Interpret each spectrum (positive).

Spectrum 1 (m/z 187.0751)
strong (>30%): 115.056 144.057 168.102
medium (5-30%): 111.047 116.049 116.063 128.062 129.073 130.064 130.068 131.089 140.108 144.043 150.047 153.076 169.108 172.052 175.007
Tentative composition C12H11O2+. tR 2.7 min. Collision energy 15.
Peaks:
  115.056 C9H7+

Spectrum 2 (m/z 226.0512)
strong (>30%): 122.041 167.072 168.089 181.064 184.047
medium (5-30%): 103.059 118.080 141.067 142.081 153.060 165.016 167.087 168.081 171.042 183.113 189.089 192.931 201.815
No confident formula. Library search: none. tR 3.0 min. Collision energy 15.

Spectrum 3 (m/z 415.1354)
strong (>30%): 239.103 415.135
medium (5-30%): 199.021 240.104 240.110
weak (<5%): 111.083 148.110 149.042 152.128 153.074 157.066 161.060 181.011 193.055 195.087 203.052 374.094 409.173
Neutral losses: C6H8O6 to 239.103. No confident formula. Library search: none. tR 3.6 min. Collision energy 15.

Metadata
MS platform: Waters SYNAPT G2-S
